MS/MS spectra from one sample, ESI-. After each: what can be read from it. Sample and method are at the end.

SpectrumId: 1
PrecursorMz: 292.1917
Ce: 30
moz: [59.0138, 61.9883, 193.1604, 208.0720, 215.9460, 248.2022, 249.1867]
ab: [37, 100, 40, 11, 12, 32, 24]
assignment: ["C2H3O2-", null, "C13H21O- (C4H5NO2 lost)", null, null, "C16H26NO- (CO2 lost)", "C16H25O2- (HNCO lost)"]
Call: Best ion formula, uncertain: C17H26NO3-. Another ion of the same compound would help confirm this. The spectrum may be mixed. Elutes at 22.7 min.

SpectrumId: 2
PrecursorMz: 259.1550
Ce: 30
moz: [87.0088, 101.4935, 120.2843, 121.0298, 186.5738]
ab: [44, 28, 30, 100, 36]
assignment: ["C3H3O3- (C10H20O2 lost)", null, null, "C7H5O2- (C6H18O3 lost)", null]
Call: Best ion formula, uncertain: C13H23O5-. The spectrum may be mixed. Elutes at 22.7 min.

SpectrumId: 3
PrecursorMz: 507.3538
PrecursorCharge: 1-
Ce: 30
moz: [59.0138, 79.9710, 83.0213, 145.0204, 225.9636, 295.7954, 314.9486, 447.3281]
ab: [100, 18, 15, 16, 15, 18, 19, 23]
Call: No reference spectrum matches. Candidate ion formulas, none certain: C26H51O9-, score 0.34. Elutes at 22.7 min.

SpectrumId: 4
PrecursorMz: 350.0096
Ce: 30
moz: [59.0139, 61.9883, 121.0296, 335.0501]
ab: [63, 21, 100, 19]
assignment: ["C2H3O2-", null, "C7H5O2-", null]
Call: The ion is C13H10N3O5P2-. This scan alone may not settle the call. Elutes at 22.7 min.

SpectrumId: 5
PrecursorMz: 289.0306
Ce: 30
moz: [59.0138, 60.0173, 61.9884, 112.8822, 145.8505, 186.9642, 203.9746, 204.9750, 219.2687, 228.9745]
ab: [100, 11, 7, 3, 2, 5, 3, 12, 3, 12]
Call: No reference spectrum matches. Candidate ion formulas, none certain: C9H9N2O9-, score 0.44. The spectrum may be mixed. Elutes at 22.7 min.

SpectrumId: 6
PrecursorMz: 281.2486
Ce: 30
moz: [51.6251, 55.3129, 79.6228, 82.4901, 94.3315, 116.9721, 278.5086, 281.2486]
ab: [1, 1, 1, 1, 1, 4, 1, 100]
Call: Best ion formula, uncertain: C18H33O2-. This scan alone may not settle the call. Elutes at 22.8 min.

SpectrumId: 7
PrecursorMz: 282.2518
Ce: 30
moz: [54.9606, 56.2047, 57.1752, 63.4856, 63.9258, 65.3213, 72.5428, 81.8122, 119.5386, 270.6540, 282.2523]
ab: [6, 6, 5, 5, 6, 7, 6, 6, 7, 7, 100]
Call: Best ion formula, uncertain: C18H33O2-. The selected precursor is its M+1 isotope peak. Elutes at 22.8 min.

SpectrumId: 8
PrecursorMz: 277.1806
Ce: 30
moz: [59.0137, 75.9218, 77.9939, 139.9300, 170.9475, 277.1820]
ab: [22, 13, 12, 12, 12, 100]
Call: Best ion formula, uncertain: C17H25O3-. Elutes at 22.8 min.

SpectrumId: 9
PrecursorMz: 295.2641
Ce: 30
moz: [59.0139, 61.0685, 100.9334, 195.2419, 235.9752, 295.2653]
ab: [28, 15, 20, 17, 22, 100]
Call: Best ion formula, uncertain: C19H35O2-. The spectrum may be mixed. Elutes at 22.8 min.

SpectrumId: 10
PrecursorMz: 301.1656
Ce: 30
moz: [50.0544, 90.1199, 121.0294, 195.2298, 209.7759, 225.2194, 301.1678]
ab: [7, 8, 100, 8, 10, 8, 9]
assignment: [null, null, "C7H5O2- (C8H20O4 lost)", null, null, null, "C15H25O6- (precursor)"]
Call: The ion is C15H25O6-. This scan alone may not settle the call. The spectrum may be mixed. Elutes at 22.8 min.

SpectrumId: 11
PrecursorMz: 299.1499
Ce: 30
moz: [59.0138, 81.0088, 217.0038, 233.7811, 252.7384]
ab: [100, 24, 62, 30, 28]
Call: Best ion formula, uncertain: C15H23O6-. This scan alone may not settle the call. The spectrum may be mixed. Elutes at 22.8 min.

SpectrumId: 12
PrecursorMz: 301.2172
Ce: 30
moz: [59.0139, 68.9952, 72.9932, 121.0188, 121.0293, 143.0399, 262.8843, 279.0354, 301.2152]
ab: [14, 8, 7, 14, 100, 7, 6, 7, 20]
assignment: ["C2H3O2-", null, null, null, "C7H5O2- (C13H24 lost)", null, null, null, "C20H29O2- (precursor)"]
Call: The ion is C20H29O2-. This scan alone may not settle the call. The spectrum may be mixed. Elutes at 22.8 min.

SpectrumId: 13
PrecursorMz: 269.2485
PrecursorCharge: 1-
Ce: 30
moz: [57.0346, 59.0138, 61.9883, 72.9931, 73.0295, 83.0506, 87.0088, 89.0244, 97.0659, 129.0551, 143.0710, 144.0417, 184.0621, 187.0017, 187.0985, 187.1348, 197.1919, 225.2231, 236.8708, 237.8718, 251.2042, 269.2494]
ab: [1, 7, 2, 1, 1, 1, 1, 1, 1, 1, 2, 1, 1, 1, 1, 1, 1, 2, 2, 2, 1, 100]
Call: The ion is C17H33O2-. Elutes at 22.8 min.

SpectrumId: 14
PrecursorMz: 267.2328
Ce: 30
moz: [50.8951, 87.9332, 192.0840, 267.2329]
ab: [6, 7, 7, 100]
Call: Best ion formula, uncertain: C17H31O2-. This scan alone may not settle the call. Elutes at 22.8 min.

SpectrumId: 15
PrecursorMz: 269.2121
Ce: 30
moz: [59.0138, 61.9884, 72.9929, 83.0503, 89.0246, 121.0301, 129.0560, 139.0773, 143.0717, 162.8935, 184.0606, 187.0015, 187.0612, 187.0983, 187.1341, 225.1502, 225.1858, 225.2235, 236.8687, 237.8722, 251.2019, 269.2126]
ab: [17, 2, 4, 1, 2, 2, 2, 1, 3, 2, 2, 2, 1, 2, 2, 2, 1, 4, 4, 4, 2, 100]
assignment: ["C2H3O2-", null, "C2HO3- (C14H28 lost)", "C5H7O- (C11H22O2 lost)", "C3H5O3- (C13H24 lost)", null, "C6H9O3- (C10H20 lost)", "C8H11O2- (C8H18O lost)", "C7H11O3- (C9H18 lost)", null, null, null, null, null, "C10H19O3- (C6H10 lost)", "C13H21O3- (C3H8 lost)", "C14H25O2- (C2H4O lost)", null, null, null, "C16H27O2- (H2O lost)", "C16H29O3- (precursor)"]
Call: Best ion formula, uncertain: C16H29O3-. The spectrum may be mixed. Elutes at 22.8 min.

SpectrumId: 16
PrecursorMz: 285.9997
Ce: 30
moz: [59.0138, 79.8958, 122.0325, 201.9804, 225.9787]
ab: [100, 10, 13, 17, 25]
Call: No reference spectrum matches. Candidate ion formulas, none certain: C6H10ClN3O6P-, score 0.14. Losses from the precursor: C2H4O2 to 225.9787. Elutes at 22.9 min.

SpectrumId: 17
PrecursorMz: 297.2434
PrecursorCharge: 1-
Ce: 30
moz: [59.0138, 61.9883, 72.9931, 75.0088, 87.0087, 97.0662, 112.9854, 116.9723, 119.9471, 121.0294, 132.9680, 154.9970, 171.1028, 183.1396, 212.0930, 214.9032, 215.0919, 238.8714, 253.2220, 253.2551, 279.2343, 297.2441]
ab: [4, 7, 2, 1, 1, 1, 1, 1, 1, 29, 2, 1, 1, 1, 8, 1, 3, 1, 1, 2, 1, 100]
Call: The ion is C18H33O3-. The spectrum may be mixed. Elutes at 22.9 min.

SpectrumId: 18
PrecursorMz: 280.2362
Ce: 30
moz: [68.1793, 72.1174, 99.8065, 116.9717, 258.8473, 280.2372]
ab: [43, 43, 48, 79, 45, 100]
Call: The ion is C18H31O2-. The selected precursor is its M+1 isotope peak. The spectrum may be mixed. Elutes at 22.9 min.

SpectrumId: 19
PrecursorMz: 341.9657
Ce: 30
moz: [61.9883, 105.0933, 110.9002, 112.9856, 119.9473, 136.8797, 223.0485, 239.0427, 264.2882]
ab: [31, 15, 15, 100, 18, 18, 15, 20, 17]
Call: Likely inorganic or metal-containing ion. This scan alone may not settle the call. Elutes at 22.9 min.

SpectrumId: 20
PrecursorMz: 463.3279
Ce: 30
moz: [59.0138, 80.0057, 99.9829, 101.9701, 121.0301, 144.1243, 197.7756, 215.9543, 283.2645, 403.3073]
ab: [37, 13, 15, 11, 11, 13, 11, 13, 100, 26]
assignment: ["C2H3O2-", null, null, null, "C7H5O2-", null, null, null, "C18H35O2- (C6H12O6 lost)", "C22H43O6- (C2H4O2 lost)"]
Call: Best ion formula, uncertain: C24H47O8-. Another ion of the same compound would help confirm this. Elutes at 22.9 min.

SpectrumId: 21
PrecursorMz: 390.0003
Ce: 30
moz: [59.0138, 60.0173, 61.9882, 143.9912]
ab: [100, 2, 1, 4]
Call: Reads as salt cluster ion (C8H12NO11Na4-). The spectrum may be mixed. Elutes at 22.9 min.

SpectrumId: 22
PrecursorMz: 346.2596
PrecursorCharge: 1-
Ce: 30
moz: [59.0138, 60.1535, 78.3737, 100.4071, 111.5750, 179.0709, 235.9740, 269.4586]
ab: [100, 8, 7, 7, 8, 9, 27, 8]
assignment: ["C2H3O2-", null, null, null, null, "C10H11O3- (C8H25NO2 lost)", null, null]
Call: The ion is C18H36NO5-. Elutes at 23.0 min.

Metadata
Source: Caenorhabditis elegans
Acquired on: Thermo Orbitrap ID-X Tribrid
Material: whole worms (day 1 adults)
Medium: NGM plates with OP50, 51 mM NaCl
Time: day 1 adult
Genotype: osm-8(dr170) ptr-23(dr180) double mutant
Method: negative mode lipidomics, C18
Run details: sample source: C.Elegans tissue
Project: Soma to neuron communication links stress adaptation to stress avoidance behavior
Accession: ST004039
